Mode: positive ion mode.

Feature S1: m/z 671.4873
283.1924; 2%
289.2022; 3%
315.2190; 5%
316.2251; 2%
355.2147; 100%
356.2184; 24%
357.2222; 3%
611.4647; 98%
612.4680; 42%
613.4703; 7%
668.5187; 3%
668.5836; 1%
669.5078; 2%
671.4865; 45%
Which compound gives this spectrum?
Ion formula probably C39H68NaO7+. Retention 10.0 min.

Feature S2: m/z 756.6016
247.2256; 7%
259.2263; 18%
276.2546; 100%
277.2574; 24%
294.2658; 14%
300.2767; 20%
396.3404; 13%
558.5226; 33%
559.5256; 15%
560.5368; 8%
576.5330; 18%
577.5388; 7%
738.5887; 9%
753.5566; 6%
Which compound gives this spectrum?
Ion formula probably C43H82NO9+. A better scan would help confirm this. Retention 9.9 min.

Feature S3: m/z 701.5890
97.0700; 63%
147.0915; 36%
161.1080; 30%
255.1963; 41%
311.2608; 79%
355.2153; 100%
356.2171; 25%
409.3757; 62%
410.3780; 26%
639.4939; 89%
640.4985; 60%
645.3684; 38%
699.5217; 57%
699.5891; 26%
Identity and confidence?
Small ions: 147.0915 C9H11N2+. Retention 10.5 min.

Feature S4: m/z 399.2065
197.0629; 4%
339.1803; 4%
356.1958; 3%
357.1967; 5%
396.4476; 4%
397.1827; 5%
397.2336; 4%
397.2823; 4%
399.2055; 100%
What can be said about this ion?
Ion formula probably C21H29FN2NaO3+. A better scan would help confirm this. Retention 11.3 min.

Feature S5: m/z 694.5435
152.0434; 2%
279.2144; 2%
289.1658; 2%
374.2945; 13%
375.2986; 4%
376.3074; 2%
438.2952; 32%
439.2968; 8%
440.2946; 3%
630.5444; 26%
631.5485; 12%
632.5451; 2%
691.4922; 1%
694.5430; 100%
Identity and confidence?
Reads as inorganic or metal-containing ion. A better scan would help confirm this. Confidence 0.76. Retention 10.8 min.

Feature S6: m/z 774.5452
120.9382; 29%
163.9848; 74%
184.0519; 49%
226.9340; 10%
307.2874; 19%
463.2185; 31%
611.5425; 12%
633.5209; 43% [C41H70NaO3+ (loss of C2H8NO4P)]
634.5251; 21%
731.5013; 100%
732.5049; 57% [C41H74NaO7P+•]
733.5079; 14%
772.5773; 28%
774.5454; 91% [precursor]
Annotation?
Ion formula probably C43H78NNaO7P+. Another ion of the same compound would help confirm this. Confidence 0.70. Retention 12.2 min.

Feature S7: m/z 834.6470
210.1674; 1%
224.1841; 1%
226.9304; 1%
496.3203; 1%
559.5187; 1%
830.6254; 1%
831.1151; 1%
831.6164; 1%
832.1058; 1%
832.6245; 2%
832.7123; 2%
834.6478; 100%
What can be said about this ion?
Ion formula probably C47H89NNaO9+. Another ion of the same compound would help confirm this. Retention 11.2 min.

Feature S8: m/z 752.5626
119.0574; 8%
129.0266; 5%
133.0744; 6%
203.1601; 12%
269.2118; 6% [C16H29O3+]
294.3032; 11%
307.2875; 15%
361.2645; 100%
362.2690; 24%
392.2842; 28%
393.2877; 6%
611.5406; 8% [C41H71O3+ (loss of C2H8NO4P)]
612.5402; 5%
689.5027; 4%
Identity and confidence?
Tentatively the lipid PE O-38:5 (C43H78NO7P, [M+H]+). A better scan would help confirm this. Confidence 0.65. Retention 12.2 min.

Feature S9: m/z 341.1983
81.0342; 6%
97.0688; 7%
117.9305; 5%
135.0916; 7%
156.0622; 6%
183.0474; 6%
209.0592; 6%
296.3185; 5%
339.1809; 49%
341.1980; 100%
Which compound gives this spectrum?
Small ions: 135.0916 C8H11N2+. Tentative formulas, best first: C19H25N4O2+ (score 0.14, explains 46%). Retention 10.1 min.

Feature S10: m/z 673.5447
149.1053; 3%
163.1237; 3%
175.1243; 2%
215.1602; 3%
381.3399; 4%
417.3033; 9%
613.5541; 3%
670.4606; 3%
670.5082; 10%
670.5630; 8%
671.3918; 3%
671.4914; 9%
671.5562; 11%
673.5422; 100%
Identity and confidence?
No annotation. Retention 10.5 min.

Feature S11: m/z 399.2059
181.0600; 3% [C8H9N2O3+]
193.1064; 3%
337.1686; 4% [C19H23FN2NaO+ (loss of C2H6O2)]
339.1369; 6% [C19H21FNaO3+ (loss of C2H8N2)]
339.1852; 5% [C19H25FN2NaO+ (loss of C2H4O2)]
341.1945; 6%
399.2077; 100% [precursor]
What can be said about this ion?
Ion formula probably C21H29FN2NaO3+. A better scan would help confirm this. Confidence 0.71. Retention 11.3 min.
Candidates for C21H29FN2O3 [M+Na]+, with the chance of each: 5F-MDMB-PICA, COC(=O)C(NC(=O)c1cn(CCCCCF)c2ccccc12)C(C)(C)C (0.33); not listed (0.67)

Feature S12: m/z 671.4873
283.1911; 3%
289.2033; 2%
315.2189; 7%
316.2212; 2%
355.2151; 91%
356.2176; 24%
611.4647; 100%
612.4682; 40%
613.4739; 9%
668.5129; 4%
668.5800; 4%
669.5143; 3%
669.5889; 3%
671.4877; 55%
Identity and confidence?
Tentatively Uvaricin, CCCCCCCCCCC(OC(C)=O)C1CCC(C2CCC(C(O)CCCCCCCCCCCCC3=CC(C)OC3=O)O2)O1 or a related isomer (C39H68O7, [M+Na]+). Retention 10.0 min.

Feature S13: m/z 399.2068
209.0605; 5%
237.0950; 3%
251.1046; 3%
267.1101; 4% [C14H16N2NaO2+ (loss of C7H13FO)]
339.1801; 4% [C19H26NNaO3+•]
340.1693; 4% [C19H24FNNaO2+ (loss of C2H5NO)]
357.2016; 4%
397.2897; 5%
399.2070; 100% [precursor]
What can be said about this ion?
Ion formula probably C21H29FN2NaO3+. A better scan would help confirm this. Confidence 0.63. Retention 11.2 min.
Candidates for C21H29FN2O3 [M+Na]+, with the chance of each: 5F-MDMB-PICA, COC(=O)C(NC(=O)c1cn(CCCCCF)c2ccccc12)C(C)(C)C (0.28); not listed (0.72)

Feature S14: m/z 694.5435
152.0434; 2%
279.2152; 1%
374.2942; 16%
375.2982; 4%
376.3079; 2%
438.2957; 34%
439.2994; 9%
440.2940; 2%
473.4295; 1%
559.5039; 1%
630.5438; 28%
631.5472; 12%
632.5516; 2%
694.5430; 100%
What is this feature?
Reads as inorganic or metal-containing ion. A better scan would help confirm this. Confidence 0.77. Retention 10.7 min.

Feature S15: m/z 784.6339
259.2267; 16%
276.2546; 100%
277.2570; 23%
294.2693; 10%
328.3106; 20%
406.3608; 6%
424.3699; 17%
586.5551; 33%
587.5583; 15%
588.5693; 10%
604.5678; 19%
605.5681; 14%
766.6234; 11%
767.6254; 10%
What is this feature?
Neutral losses: H2O to 766.6234, C6H12O6 to 604.5678. Retention 10.5 min.

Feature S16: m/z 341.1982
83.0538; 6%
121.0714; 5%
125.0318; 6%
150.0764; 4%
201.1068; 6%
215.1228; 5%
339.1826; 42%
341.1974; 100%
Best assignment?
Tentative formulas, best first: C19H25N4O2+ (score 0.09, explains 32%). Retention 10.1 min.

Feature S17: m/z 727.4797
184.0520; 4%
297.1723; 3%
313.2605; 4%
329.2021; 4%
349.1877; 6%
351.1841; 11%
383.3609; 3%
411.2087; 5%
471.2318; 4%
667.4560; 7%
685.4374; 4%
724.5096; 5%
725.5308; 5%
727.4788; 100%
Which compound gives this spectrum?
Neutral losses: C2H4O2 to 667.4560. Retention 9.7 min.

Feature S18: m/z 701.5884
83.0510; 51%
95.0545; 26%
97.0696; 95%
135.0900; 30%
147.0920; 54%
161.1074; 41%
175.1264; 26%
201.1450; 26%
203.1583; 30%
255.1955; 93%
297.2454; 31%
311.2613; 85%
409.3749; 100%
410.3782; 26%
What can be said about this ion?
Small ions: 161.1074 C10H13N2+, 147.0920 C9H11N2+. Retention 10.6 min.

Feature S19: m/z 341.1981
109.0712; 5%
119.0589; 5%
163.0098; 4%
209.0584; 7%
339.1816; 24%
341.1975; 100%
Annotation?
Tentative formulas, best first: C19H25N4O2+ (score 0.36, explains 53%). Retention 9.9 min.

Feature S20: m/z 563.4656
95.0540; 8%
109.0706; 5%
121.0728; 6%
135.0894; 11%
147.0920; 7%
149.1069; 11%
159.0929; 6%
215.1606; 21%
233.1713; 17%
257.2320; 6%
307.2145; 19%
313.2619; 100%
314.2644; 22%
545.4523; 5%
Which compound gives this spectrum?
Small ions: 149.1069 C9H13N2+, 147.0920 C9H11N2+. Tentative formulas, best first: C30H63N2O7+ (score 0.25, explains 47%). Retention 9.6 min.

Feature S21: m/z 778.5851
165.0676; 3%
184.0521; 35% [C12H8O2+•]
185.0558; 4%
201.1458; 3%
203.1614; 3%
350.2945; 2%
353.2975; 3%
355.0533; 3%
639.5387; 9%
640.5424; 4%
775.5820; 3%
775.6349; 3%
776.6588; 6%
778.5848; 100% [precursor]
What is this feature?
Ion formula probably C43H81NNaO9+. Another ion of the same compound would help confirm this. Confidence 0.64. Retention 9.9 min.

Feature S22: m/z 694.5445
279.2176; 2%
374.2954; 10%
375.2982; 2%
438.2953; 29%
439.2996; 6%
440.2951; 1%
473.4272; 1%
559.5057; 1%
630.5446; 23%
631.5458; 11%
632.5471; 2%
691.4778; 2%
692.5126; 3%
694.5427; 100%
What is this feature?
Reads as inorganic or metal-containing ion. A better scan would help confirm this. Confidence 0.74. Retention 10.7 min.

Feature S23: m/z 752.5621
121.0742; 5%
133.0739; 6%
203.1594; 11%
269.2115; 5% [C16H29O3+]
294.3037; 9%
307.2881; 12%
330.2690; 4%
349.1897; 6%
361.2642; 100%
362.2683; 25%
392.2851; 29%
393.2897; 7%
611.5398; 5% [C41H71O3+ (loss of C2H8NO4P)]
612.5419; 4%
Identity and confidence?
Tentatively the lipid PE O-38:5 (C43H78NO7P, [M+H]+). A better scan would help confirm this. Confidence 0.68. Retention 12.2 min.

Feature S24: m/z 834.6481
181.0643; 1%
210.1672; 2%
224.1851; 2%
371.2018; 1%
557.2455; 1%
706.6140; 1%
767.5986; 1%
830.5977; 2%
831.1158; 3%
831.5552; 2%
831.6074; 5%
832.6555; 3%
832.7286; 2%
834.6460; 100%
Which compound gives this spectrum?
Ion formula probably C47H89NNaO9+. Another ion of the same compound would help confirm this. Retention 11.3 min.

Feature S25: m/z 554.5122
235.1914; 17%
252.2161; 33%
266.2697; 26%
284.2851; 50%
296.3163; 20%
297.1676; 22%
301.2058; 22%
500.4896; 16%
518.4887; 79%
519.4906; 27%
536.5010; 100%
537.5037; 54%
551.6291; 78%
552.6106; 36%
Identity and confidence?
Neutral losses: H2O to 536.5010, 2 H2O to 518.4887. Retention 10.2 min.

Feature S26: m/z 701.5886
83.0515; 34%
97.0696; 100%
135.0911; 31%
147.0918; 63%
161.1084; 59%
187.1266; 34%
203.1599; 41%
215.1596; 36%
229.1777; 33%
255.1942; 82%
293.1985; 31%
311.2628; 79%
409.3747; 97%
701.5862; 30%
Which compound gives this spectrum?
Small ions: 147.0918 C9H11N2+. Retention 10.6 min.

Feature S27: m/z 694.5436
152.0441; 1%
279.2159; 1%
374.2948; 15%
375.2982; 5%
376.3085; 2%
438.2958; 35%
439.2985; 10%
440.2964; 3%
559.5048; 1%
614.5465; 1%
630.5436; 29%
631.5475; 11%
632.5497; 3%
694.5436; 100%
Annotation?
Reads as inorganic or metal-containing ion. A better scan would help confirm this. Confidence 0.78. Retention 10.7 min.

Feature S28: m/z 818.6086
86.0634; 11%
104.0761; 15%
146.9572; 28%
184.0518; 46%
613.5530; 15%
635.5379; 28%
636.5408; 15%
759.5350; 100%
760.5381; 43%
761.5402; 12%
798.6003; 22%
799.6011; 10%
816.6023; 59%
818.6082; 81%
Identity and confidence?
Neutral losses: HF to 798.6003, C3H9N to 759.5350. Retention 9.7 min.

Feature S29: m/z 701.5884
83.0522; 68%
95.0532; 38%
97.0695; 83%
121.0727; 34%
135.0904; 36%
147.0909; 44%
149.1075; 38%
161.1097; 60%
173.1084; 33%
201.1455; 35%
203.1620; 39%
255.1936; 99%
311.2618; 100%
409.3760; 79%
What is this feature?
Small ions: 149.1075 C9H13N2+. Retention 10.7 min.

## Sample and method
Sample origin: Sarcophyton glaucum
MS platform: maXis
This injection: strain: S. glaucum clade F; extract: dichloromethane-methanol (1:1); method: C18 reverse phase, ESI positive, maXis; setting: West Channel; material: soft coral crude extract; latitude and longitude as deposited: 7.54 N, 134.47 E
Study: Sarcophyton coral samples from Palau
Accession: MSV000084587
